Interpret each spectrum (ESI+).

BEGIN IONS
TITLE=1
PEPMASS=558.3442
504.3135 999 C29H46NO4S+ loss of 3 H2O
379.2967 434 C27H39O+
505.3156 377
145.1009 202 C11H13+
126.0218 173 C2H8NO3S+
159.1174 163
227.1783 160 C17H23+
241.1953 155 C18H25+
380.3005 150
250.1098 146 C10H20NO4S+
506.3179 139
253.1948 133 C19H25+
213.1632 115 C16H21+
255.2109 84 C19H27+
173.1316 80 C13H17+
251.1783 70 C19H23+
522.3215 67 C29H48NO5S+ loss of 2 H2O
523.3242 64
161.1320 62 C12H17+
171.1158 60 C13H15+
199.1463 57
269.1914 57 C16H29OS+
END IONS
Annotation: [M+H]+ of C29H51NO7S; a weak lead is CC(CCCC(C)C1CCC2C3C(O)CC4CC(O)CCC4(C)C3CC(O)C12C)C(=O)NCCS(=O)(=O)O or something close to it. Likely class: Steroids and steroid derivatives. (p = 0.51). RT 6.8 min.
Chance of each structure for C29H51NO7S [M+H]+: CC(CCCC(C)C1CCC2C3C(O)CC4CC(O)CCC4(C)C3CC(O)C12C)C(=O)NCCS(=O)(=O)O 27%; CC(CCCC(C)C1C(O)CC2C3C(O)CC4CC(O)CCC4(C)C3CCC21C)C(=O)NCCS(=O)(=O)O (in silico) 6%; CC(CCCC(C)C1CCC2C3C(O)CC4CC(O)CC(O)C4(C)C3CCC12C)C(=O)NCCS(=O)(=O)O 5%; not listed 62%

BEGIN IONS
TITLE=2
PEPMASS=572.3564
133.0871 999
518.3260 850 C33H44NO4+ loss of 3 H2O
337.2525 816 C24H33O+
102.0666 648
182.0807 585 C9H12NO3+
338.2556 486
136.0754 475 C8H10NO+
319.2396 469 C24H31+
504.3109 448 C32H42NO4+ loss of CH8O3
177.1119 439
166.0859 412 C9H12NO2+
209.1340 391
519.3304 345
227.1783 330 C17H23+
320.2445 315
165.0539 292 C9H9O3+
154.0523 284
243.1762 278
227.1420 269 C16H19O+
223.1474 259 C17H19+
520.3326 254
448.1417 250
END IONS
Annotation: The ion is C33H50NO7+. Likely class: Steroids and steroid derivatives. (p = 0.94). RT 6.9 min.

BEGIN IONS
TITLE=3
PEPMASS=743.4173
271.2411 999 C20H31+
129.0533 741 C6H9O3+
147.0642 595 C6H11O4+
417.2999 545 C26H41O4+
399.2869 416 C26H39O3+
269.2242 414 C20H29+
161.1312 360 C12H17+
121.0997 358
215.1784 355 C16H23+
135.1149 347
201.1616 344
173.1311 330 C13H17+
163.1463 324
239.0897 306 C12H15O5+
289.2524 305 C20H33O+
313.2502 300 C22H33O+
189.1627 299 C14H21+
213.1630 290 C16H21+
283.2421 288 C21H31+
109.0998 274
149.1311 270 C11H17+
159.1177 268
END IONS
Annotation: Likely formula C38H62O14 ([M+H]+, ion C38H63O14+). Likely class: Prenol lipids. (p = 0.75). RT 7.0 min.

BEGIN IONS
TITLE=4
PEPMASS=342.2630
240.2307 999 C15H30NO+
342.2637 562 precursor
283.1898 412 C16H27O4+ loss of C3H9N
157.0491 353 C7H9O4+
181.1582 208 C12H21O+
199.1689 166 C12H23O2+
144.1016 156 C7H14NO2+
183.1728 135 C12H23O+
241.2342 132
121.1028 65
290.1136 62
299.1287 53
95.0831 53
162.0164 45
162.1133 43
284.1902 39
111.0866 39
145.1033 39
207.9704 38
163.1474 37
282.1072 37
315.0482 36
END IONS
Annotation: Tentative composition C19H36NO4+. Likely class: Fatty Acyls. (p = 0.87). RT 7.0 min.

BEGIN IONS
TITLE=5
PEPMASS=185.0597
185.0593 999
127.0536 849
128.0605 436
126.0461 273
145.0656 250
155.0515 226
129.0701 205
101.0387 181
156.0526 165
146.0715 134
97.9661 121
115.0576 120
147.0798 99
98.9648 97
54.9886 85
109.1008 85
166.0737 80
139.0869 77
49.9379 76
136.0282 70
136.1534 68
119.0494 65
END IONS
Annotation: Tentative composition C12H9O2+. Possibly formed in the source. RT 7.3 min.

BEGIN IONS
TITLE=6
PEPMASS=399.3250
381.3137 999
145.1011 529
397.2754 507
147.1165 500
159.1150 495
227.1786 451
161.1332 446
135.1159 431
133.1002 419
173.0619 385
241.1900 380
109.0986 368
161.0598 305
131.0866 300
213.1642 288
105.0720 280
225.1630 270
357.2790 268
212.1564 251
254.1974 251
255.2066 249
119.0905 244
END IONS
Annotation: The ion is C27H43O2+. RT 7.3 min.

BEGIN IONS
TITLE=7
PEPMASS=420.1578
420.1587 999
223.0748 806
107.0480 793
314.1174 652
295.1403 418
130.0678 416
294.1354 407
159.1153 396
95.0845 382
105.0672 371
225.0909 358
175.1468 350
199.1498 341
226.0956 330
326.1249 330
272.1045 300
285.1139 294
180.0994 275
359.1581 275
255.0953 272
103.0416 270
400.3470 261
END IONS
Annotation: Ranked ion formulas (unconfirmed): C20H26N3O5S+ (90% of fragment height). If right, neutral C20H25N3O5S, [M+H]+. Assuming C20H26N3O5S+: fragment formulas: 359.1581 C19H23N2O5+, 285.1139 C14H21O4S+, 272.1045 C11H18N3O3S+, 255.0953 C15H15N2S+, 226.0956 C13H12N3O+, 175.1468 C13H19+, 130.0678 C6H12NS+, 107.0480 C7H7O+, 95.0845 C7H11+. RT 7.4 min.

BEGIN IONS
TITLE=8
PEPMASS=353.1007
185.0586 999 C12H9O2+
151.0385 560 C8H7O3+
137.0210 357
235.0721 227
265.0883 227
305.0776 197
236.0754 166
207.0840 160
186.0677 155 C12H10O2+•
275.0688 154 C18H11O3+ loss of C2H6O3
279.0637 142 C17H11O4+ loss of C3H6O2
294.0798 139
135.1151 138
293.0794 136 C18H13O4+ loss of C2H4O2
247.0746 133 C17H11O2+
157.0678 132
282.0493 130
185.1324 126
213.1638 126
129.0690 123 C10H9+
149.0363 123
263.0709 122 C17H11O3+ loss of C3H6O3
END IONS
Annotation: Tentative composition C20H17O6+. (p = 0.55). RT 7.4 min.

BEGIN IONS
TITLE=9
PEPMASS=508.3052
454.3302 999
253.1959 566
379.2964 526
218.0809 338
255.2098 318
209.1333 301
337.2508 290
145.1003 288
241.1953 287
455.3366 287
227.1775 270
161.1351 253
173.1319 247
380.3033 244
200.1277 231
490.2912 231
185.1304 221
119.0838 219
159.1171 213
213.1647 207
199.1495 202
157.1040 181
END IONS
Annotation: Fragments with one fitting formula: 173.1319 C13H17+, 159.1171 C12H15+, 145.1003 C11H13+. RT 7.5 min.

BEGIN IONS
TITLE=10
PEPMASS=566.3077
566.3084 999 precursor
548.2958 170 C31H43NNaO6+ loss of H2O
490.2925 113
491.2985 73
549.3009 65
337.2516 64 C24H33O+
564.2601 58
209.1311 53 C16H17+
530.2841 48
199.1453 40
338.2557 38 C22H35NaO+•
236.0912 33 C12H14NO4+
213.1637 28 C16H21+
145.1013 24 C11H13+
227.1424 24 C16H19O+
185.1332 23
356.2609 21
520.2714 21
413.2636 21 C24H38NaO4+
454.3347 20
210.1334 18
546.2485 18
END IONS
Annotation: Likely formula C31H45NO7 ([M+Na]+, ion C31H45NNaO7+). (p = 0.86). RT 7.5 min.
Chance of each structure for C31H45NO7 [M+Na]+: CC(CCC(=O)Nc1ccc(O)c(C(=O)O)c1)C1CCC2C3C(O)CC4CC(O)CCC4(C)C3CC(O)C12C (in silico) 17%; not listed 83%

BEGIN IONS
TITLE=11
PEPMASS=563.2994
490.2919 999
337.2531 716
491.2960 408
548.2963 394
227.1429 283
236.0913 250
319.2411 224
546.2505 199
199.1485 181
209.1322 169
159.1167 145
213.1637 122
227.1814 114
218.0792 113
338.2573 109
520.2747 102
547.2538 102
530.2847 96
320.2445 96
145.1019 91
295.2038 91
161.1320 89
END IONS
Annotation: Fragments with one fitting formula: 161.1320 C12H17+, 159.1167 C12H15+. RT 7.6 min.

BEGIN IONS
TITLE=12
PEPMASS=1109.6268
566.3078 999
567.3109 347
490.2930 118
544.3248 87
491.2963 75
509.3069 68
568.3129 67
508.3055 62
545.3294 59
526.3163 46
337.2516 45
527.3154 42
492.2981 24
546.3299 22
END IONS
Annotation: Tentative composition C62H90N2NaO14+. This ion alone may not settle the call. Much of the strong signal is not assigned to this ion. RT 7.6 min.

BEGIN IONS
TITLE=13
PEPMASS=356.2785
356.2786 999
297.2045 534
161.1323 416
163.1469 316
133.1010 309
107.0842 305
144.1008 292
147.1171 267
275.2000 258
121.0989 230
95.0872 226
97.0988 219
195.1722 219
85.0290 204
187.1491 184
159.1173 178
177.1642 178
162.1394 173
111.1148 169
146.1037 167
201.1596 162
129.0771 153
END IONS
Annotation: Tentative composition C20H38NO4+. RT 7.6 min.

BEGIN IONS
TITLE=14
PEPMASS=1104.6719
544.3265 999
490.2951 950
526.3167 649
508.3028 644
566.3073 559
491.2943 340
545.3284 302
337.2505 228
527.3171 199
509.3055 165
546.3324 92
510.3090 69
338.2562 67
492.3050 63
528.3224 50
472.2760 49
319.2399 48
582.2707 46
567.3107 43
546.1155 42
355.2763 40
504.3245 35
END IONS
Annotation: Tentative composition C62H94N3O14+. This ion alone may not settle the call. Much of the strong signal is not assigned to this ion. RT 7.6 min.

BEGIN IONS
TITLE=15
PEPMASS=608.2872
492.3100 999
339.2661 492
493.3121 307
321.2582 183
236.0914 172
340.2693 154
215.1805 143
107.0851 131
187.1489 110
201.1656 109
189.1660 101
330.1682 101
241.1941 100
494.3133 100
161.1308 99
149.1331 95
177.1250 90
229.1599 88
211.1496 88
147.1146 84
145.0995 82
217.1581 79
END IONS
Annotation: Fragments with one fitting formula: 107.0851 C8H11+. RT 7.8 min.

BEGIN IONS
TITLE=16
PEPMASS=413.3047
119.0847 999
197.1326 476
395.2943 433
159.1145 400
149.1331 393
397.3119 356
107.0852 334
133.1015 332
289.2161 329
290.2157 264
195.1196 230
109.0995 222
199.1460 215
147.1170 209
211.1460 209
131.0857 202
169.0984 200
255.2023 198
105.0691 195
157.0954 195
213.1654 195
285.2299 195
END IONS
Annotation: The ion is C27H41O3+. RT 8.0 min.

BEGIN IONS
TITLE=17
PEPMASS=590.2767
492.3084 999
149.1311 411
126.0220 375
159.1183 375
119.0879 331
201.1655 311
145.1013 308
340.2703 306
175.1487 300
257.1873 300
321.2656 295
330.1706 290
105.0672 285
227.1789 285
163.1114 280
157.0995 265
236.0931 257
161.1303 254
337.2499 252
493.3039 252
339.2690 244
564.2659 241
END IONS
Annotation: Fragments with one fitting formula: 149.1311 C11H17+, 145.1013 C11H13+. RT 8.2 min.

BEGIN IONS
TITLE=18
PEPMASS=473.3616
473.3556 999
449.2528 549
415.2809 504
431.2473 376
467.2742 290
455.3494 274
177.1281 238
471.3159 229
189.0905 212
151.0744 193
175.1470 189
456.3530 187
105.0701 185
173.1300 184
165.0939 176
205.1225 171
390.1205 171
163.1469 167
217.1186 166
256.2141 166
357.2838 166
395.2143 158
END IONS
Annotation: Losses from the precursor: H2O to 455.3494. Fragments with one fitting formula: 163.1469 C12H19+, 105.0701 C8H9+. RT 8.2 min.

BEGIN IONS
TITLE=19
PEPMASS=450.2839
136.0387 999 C7H6NO2+
357.2780 490 C24H37O2+ loss of CH3NO4
154.0497 348 C7H8NO3+
121.1019 310 C9H13+
279.2303 252 C18H31O2+
431.2485 229
123.1163 223 C9H15+
232.0942 210
133.1004 206 C10H13+
107.0857 195 C8H11+
290.1371 175 C16H20NO4+
187.1494 171
261.2240 164
215.1798 160 C16H23+
218.0857 143
149.1305 139
161.1320 136 C12H17+
207.1365 133 C13H19O2+
145.1010 131 C11H13+
137.0985 125
358.2792 125
147.1184 124
END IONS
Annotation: Tentative composition C25H40NO6+. (p = 0.80). RT 8.3 min.

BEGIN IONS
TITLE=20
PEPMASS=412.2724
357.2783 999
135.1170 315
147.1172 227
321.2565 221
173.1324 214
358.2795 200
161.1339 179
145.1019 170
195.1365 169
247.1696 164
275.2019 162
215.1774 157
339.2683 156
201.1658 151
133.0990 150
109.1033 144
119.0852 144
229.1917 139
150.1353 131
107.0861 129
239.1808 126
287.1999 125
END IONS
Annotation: Fragments with one fitting formula: 173.1324 C13H17+, 147.1172 C11H15+, 135.1170 C10H15+, 119.0852 C9H11+, 107.0861 C8H11+. RT 8.4 min.

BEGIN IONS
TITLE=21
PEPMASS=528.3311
492.3104 999 C31H42NO4+ loss of 2 H2O
339.2692 917 C24H35O+
411.1990 726
236.0913 655 C12H14NO4+
211.1473 563 C16H19+
321.2584 501 C24H33+
147.1156 483 C11H15+
199.1494 430
340.2709 415
412.2018 399
133.1002 384 C10H13+
295.2407 377 C22H31+
136.0379 368
429.2070 366
215.1779 350 C16H23+
159.1161 335 C12H15+
201.1648 329
154.0472 317
309.2631 304
415.2853 298
227.1785 296 C17H23+
344.1872 291
END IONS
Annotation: Tentative composition C31H46NO6+. Likely class: Steroids and steroid derivatives. (p = 0.69). RT 8.4 min.
Chance of each structure for C31H45NO6 [M+H]+: CC(CCC(=O)Nc1ccc(O)c(C(=O)O)c1)C1CCC2C3C(O)CC4CC(O)CCC4(C)C3CCC12C 15%; CC(CCC(=O)O)C1CCC2C3C(O)CC4CC(OC(=O)c5cccc(N)c5O)CCC4(C)C3CCC12C 4%; not listed 81%

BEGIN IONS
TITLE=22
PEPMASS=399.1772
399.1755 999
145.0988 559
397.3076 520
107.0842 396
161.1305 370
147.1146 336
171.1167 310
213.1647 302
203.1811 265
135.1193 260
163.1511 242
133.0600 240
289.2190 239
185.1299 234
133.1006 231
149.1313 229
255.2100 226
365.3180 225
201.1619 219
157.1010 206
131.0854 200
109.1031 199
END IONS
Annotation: Tentative composition C21H28NaO6+. This scan alone may not settle the call. RT 8.5 min.

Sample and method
Listed for the study as a whole: Homo sapiens, Rattus norvegicus
Acquired on: maXis
Preparation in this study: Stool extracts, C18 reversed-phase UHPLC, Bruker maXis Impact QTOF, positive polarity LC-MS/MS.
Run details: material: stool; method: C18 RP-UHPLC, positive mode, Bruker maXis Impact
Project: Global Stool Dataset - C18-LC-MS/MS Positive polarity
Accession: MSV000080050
